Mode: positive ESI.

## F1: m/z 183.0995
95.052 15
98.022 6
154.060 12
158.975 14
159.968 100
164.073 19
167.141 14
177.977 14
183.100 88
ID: Tentative composition C10H15O3+. A better scan would help confirm this. Some main peaks are unassigned, so the spectrum may be mixed. It comes off at 1.0 min.

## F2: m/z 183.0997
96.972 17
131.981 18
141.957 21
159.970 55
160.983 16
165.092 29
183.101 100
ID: Tentative composition C10H15O3+. A better scan would help confirm this. It comes off at 1.1 min.

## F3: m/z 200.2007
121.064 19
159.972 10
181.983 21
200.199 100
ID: Composition C12H26NO+; not identified further. It comes off at 1.1 min.

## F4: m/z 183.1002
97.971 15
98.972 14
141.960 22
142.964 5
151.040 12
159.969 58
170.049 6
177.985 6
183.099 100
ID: Likely inorganic or metal-containing ion. Estimated probability 0.80. It comes off at 1.2 min.

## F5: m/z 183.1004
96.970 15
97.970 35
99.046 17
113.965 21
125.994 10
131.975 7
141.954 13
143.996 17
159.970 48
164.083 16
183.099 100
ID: Likely inorganic or metal-containing ion. Estimated probability 0.80. It comes off at 1.2 min.

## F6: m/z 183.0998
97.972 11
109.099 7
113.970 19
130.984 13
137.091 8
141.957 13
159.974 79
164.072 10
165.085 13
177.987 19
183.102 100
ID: Tentative composition C10H15O3+. A better scan would help confirm this. Some main peaks are unassigned, so the spectrum may be mixed. It comes off at 1.2 min.

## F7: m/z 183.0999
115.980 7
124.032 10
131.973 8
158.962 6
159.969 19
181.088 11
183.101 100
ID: Tentative composition C10H15O3+. A better scan would help confirm this. It comes off at 1.3 min.

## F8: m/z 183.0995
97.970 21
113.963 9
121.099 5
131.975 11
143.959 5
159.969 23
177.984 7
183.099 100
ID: Likely inorganic or metal-containing ion. Estimated probability 0.80. It comes off at 1.3 min.

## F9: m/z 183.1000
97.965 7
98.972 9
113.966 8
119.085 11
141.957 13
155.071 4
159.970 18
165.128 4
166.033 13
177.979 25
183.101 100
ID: Tentative composition C10H15O3+. A better scan would help confirm this. It comes off at 1.3 min.

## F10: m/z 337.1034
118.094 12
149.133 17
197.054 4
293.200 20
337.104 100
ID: Composition C18H18NaO5+; not identified further. Another ion of the same compound would help confirm this. It comes off at 1.4 min.

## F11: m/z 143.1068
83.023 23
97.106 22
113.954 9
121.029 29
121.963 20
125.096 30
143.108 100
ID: Likely formula C8H14O2 ([M+H]+, ion C8H15O2+). It comes off at 1.5 min.

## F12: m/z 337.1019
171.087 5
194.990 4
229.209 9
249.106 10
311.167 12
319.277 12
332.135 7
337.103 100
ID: Tentative composition C18H18NaO5+. Another ion of the same compound would help confirm this. It comes off at 1.5 min.

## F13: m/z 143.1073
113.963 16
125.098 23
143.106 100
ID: Likely formula C8H14O2 ([M+H]+, ion C8H15O2+). It comes off at 1.5 min.

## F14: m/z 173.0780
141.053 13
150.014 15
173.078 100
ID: Tentative composition C6H14NaO4+. A better scan would help confirm this. It comes off at 1.5 min.

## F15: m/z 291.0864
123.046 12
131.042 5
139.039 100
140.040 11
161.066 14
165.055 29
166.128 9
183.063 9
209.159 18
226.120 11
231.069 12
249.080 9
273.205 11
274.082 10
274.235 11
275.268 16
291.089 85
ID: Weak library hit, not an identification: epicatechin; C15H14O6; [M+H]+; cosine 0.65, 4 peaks. No confident formula. It comes off at 1.9 min.

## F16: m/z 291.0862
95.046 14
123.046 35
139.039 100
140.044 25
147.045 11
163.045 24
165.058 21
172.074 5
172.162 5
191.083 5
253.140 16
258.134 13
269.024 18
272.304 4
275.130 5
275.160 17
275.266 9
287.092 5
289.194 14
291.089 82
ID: Likely formula C15H14O6 ([M+H]+, ion C15H15O6+). It comes off at 1.9 min.

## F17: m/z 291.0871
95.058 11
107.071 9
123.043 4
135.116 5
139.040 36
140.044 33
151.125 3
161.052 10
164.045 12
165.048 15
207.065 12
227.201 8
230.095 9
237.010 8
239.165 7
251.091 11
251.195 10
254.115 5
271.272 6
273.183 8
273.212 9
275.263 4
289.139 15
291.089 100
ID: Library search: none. No confident formula. By mass alone: 140.044 C5H6N3O2+, 135.116 C10H15+. It comes off at 1.9 min.

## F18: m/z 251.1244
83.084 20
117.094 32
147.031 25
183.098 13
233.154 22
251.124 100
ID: Tentative composition C12H20NaO4+. A better scan would help confirm this. It comes off at 2.0 min.

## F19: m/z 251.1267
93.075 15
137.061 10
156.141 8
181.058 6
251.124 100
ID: Tentative composition C12H20NaO4+. A better scan would help confirm this. It comes off at 2.0 min.

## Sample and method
MS platform: maXis
Run type: blank
Project: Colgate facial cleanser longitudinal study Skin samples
Tags: Facial cleanser, skin, temporal
